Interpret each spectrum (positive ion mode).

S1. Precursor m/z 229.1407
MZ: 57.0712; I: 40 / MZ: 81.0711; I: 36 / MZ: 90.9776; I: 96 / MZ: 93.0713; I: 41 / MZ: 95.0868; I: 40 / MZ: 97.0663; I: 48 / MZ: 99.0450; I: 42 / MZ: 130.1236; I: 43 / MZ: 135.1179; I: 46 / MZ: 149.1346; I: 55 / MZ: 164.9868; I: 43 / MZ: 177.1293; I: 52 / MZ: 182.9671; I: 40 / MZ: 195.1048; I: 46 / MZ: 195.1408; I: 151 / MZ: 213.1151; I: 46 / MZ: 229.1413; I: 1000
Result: Ion formula C10H22NaO4+; adduct and structure open. Another ion of the same compound would help confirm this. tR 5.8 min.

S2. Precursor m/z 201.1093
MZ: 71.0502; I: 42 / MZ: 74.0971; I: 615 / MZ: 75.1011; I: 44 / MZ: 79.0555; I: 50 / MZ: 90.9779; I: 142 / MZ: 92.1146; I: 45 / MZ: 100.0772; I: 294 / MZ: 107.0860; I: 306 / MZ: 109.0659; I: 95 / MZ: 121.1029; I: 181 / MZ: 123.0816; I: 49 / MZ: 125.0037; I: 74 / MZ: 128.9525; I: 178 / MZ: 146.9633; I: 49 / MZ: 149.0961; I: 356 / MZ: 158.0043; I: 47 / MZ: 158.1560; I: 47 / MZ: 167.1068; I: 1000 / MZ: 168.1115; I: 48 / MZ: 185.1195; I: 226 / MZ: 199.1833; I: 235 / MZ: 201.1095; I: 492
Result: Best ion formula, uncertain: C8H18NaO4+. Another ion of the same compound would help confirm this. Some main peaks are unassigned, so the spectrum may be mixed. tR 5.8 min.

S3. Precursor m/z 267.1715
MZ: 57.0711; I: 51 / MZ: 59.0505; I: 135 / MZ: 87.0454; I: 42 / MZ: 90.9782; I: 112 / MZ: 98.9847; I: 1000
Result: Tentatively Tributyl phosphate, CCCCOP(=O)(OCCCC)OCCCC (C12H27O4P, [M+H]+). Class: Organic phosphoric acids and derivatives. tR 5.9 min.
Ranked candidates for C12H27O4P [M+H]+: Tributyl phosphate, CCCCOP(=O)(OCCCC)OCCCC: 63% | Triisobutyl phosphate, CC(C)COP(=O)(OCC(C)C)OCC(C)C: 6% | something else: 31%

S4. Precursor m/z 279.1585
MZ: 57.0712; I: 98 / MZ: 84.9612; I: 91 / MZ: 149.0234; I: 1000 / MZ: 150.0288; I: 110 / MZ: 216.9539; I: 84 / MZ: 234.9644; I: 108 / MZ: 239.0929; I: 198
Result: Ion C16H23O4+, likely [M+H]+ of C16H22O4; structure open. tR 5.9 min.
Ranked candidates for C16H22O4 [M+H]+: Dibutyl phthalate, CCCCOC(=O)c1ccccc1C(=O)OCCCC: 44% | Diisobutyl phthalate, CC(C)COC(=O)c1ccccc1C(=O)OCC(C)C: 8% | something else: 48%

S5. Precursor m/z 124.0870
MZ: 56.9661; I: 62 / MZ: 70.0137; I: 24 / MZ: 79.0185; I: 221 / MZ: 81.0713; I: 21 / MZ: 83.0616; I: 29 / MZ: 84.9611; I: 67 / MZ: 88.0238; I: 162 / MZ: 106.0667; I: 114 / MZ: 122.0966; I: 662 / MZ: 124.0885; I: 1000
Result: Best ion formula, uncertain: C6H10N3+. tR 5.9 min.

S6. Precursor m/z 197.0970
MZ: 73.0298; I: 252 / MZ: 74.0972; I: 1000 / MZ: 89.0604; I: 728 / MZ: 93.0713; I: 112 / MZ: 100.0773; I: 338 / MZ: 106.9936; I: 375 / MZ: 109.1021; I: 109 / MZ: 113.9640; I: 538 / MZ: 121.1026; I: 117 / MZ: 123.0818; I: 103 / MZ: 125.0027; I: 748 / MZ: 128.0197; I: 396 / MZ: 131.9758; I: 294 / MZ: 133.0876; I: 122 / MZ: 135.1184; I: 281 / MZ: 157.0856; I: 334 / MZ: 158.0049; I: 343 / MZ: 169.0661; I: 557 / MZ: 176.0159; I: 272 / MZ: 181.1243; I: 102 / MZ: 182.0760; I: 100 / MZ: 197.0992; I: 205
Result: Mass differences fit C2H4 to 169.0661. Low-mass fragments fit 135.1184 C10H15+, 121.1026 C9H13+, 93.0713 C7H9+, 89.0604 C4H9O2+, 74.0972 C4H12N+. Often a marker: 89.0604 (polyethylene glycol unit); isomers are possible. No formula scored well. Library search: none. tR 5.9 min.

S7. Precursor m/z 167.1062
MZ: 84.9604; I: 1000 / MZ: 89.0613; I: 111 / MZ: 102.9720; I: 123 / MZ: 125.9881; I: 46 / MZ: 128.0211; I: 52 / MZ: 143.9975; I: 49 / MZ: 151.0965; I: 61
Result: Best ion formula, uncertain: C10H15O2+. May be an in-source fragment. Some main peaks are unassigned, so the spectrum may be mixed. tR 6.0 min.

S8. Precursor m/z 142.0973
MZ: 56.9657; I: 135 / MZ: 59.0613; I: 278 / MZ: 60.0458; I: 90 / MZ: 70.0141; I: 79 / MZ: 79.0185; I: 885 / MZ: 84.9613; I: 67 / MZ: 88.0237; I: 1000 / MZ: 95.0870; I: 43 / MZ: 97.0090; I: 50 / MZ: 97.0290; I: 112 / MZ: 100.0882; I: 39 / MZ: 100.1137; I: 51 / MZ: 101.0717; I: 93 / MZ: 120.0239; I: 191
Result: Ion C6H12N3O+, likely [M+H]+ of C6H11N3O; structure open. Some main peaks are unassigned, so the spectrum may be mixed. tR 6.0 min.

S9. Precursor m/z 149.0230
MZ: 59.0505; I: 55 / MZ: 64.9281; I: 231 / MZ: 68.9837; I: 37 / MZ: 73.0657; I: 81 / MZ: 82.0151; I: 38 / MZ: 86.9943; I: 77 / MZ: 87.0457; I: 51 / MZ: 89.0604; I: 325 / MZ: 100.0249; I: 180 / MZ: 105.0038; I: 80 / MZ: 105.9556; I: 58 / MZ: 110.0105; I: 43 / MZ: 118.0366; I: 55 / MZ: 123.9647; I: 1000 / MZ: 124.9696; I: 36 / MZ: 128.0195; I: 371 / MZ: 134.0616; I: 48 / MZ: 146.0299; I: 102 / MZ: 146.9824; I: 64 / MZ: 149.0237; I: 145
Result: No formula scored well. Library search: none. tR 6.0 min.

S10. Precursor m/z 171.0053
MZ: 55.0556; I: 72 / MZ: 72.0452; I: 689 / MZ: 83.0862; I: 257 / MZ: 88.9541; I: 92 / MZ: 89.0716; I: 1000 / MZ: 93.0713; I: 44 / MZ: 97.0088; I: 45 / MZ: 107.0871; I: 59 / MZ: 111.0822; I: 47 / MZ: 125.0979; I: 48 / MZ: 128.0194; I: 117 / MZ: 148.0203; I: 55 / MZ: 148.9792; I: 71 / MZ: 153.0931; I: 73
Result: No formula scored well. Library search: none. tR 6.0 min.

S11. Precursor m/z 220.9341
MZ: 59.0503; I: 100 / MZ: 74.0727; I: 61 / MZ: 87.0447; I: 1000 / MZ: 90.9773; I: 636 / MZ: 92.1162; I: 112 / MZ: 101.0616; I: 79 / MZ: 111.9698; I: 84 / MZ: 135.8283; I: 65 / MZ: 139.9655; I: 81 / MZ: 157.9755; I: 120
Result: No formula scored well. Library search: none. tR 6.1 min.

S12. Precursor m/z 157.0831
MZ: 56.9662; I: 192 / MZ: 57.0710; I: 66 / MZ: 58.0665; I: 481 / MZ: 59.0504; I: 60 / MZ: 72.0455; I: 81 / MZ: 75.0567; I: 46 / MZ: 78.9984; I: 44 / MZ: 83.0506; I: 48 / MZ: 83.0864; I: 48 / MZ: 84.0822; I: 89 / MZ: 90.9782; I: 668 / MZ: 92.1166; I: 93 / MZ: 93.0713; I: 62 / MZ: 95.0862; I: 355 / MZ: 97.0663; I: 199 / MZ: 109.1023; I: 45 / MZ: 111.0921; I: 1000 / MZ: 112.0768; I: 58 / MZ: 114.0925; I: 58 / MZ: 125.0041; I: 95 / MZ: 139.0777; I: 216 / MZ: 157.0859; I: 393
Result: Low-mass fragments fit 111.0921 C6H11N2+, 59.0504 C3H7O+, 57.0710 C4H9+. No formula scored well. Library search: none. tR 6.1 min.

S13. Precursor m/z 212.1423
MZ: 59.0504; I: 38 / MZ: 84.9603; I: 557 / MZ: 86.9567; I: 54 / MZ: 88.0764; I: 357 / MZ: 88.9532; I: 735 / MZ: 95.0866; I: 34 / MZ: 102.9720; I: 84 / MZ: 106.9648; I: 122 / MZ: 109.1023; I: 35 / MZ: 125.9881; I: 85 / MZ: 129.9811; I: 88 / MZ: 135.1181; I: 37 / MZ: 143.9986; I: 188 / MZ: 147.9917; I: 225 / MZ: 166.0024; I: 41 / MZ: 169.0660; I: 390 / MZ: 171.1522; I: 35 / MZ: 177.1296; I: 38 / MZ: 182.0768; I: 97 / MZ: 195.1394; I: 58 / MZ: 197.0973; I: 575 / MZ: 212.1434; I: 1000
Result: Best ion formula, uncertain: C13H19NNa+. Another ion of the same compound would help confirm this. Some main peaks are unassigned, so the spectrum may be mixed. tR 6.1 min.

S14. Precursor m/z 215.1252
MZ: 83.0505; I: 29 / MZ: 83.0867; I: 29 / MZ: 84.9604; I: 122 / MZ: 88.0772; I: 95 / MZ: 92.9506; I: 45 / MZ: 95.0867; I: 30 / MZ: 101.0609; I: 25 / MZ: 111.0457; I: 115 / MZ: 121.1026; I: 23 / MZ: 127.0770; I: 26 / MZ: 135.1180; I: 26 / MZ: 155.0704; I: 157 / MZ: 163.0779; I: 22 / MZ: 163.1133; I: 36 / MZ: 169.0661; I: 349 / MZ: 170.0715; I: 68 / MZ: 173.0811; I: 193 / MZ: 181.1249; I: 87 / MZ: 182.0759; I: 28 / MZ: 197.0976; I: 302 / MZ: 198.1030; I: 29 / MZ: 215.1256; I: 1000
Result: No formula scored well. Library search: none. tR 6.1 min.

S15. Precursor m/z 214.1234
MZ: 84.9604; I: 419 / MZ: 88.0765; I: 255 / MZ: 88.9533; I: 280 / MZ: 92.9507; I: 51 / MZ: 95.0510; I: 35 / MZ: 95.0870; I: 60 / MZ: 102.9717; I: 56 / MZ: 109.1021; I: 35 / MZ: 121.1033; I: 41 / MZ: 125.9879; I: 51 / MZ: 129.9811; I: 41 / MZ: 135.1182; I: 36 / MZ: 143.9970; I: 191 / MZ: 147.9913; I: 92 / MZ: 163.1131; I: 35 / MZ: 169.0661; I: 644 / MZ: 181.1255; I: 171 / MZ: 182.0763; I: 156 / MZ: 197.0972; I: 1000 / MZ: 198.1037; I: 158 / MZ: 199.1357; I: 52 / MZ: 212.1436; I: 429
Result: Mass differences fit NH3 to 197.0972, C2H7N to 169.0661. Low-mass fragments fit 95.0870 C7H11+. No formula scored well. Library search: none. tR 6.1 min.

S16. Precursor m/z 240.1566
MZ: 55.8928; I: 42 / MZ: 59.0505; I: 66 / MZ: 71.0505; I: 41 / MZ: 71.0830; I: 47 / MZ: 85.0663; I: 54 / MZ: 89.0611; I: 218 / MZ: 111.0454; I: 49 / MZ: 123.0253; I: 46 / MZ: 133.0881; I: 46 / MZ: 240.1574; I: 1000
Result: Low-mass fragments fit 89.0611 C4H9O2+, 85.0663 C5H9O+, 71.0505 C4H7O+, 59.0505 C3H7O+. Often a marker: 89.0611 (polyethylene glycol unit); isomers are possible. No formula scored well. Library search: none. tR 6.1 min.

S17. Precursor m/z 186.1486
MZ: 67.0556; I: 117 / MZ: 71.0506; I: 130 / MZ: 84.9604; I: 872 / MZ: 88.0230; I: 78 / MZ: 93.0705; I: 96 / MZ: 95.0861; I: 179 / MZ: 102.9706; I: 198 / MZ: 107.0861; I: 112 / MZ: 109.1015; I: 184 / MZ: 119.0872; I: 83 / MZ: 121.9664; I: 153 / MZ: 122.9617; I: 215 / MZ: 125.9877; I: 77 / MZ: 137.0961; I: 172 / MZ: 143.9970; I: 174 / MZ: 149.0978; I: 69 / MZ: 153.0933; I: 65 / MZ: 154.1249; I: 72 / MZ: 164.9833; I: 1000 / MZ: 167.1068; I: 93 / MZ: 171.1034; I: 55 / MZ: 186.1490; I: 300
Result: Mass differences fit C3H9NO2 to 95.0861. Ion formula C10H20NO2+; adduct and structure open. Some main peaks are unassigned, so the spectrum may be mixed. tR 6.1 min.

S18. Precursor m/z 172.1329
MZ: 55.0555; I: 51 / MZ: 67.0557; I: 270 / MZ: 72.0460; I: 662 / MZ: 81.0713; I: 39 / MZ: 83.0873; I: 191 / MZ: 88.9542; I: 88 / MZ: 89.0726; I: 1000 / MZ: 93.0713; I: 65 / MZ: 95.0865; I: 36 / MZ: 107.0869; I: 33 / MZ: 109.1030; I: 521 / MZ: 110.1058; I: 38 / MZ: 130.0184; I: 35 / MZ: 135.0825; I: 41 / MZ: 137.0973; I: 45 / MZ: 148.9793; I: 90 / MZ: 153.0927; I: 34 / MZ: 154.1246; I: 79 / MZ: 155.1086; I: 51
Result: Ion formula C9H18NO2+; adduct and structure open. tR 6.1 min.

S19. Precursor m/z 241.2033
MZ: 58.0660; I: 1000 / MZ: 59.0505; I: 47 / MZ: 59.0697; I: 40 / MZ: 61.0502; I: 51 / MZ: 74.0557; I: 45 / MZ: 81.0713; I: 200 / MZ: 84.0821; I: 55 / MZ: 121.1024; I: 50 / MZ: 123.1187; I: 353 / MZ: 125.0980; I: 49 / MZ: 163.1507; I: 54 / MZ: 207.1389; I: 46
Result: Low-mass fragments fit 84.0821 C5H10N+, 58.0660 C3H8N+. Tentative formulas, best first: C12H25N4O+ 0.28. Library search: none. tR 6.1 min.

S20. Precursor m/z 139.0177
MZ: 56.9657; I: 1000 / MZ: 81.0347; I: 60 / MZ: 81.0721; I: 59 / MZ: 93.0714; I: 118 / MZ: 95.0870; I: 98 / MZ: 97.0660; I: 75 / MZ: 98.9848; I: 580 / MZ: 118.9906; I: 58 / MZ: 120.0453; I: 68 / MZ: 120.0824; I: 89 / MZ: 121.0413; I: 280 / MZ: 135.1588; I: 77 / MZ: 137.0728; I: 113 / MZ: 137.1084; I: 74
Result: Probably not a sample metabolite as such: calcium adduct ion, CaC4H7N2O+. A better scan would help confirm this. tR 6.1 min.

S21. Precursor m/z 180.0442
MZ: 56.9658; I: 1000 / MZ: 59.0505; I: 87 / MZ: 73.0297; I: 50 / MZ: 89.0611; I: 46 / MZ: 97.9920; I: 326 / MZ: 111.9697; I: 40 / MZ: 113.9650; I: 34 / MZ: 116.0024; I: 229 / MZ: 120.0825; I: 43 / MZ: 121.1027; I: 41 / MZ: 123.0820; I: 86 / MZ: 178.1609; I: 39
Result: Probably not a sample metabolite as such: calcium adduct ion, CaC6H10N3O+. tR 6.1 min.

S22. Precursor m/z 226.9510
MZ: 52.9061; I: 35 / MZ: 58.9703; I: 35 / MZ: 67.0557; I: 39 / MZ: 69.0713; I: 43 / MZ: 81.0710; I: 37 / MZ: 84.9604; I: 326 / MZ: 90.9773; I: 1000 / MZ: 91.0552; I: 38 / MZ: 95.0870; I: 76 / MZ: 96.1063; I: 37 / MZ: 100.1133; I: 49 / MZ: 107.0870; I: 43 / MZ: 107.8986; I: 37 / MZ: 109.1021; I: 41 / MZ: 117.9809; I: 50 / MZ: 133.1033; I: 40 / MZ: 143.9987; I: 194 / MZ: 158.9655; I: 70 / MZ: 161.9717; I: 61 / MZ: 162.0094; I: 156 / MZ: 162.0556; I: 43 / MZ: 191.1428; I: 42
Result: Reads as inorganic or metal-containing ion. tR 6.1 min.

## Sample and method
Organism listed for the study: Law enforcement seizures, Powder
Study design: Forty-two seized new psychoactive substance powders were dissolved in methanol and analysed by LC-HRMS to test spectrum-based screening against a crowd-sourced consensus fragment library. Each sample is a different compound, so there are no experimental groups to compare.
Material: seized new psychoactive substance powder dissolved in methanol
Extract: methanol
Data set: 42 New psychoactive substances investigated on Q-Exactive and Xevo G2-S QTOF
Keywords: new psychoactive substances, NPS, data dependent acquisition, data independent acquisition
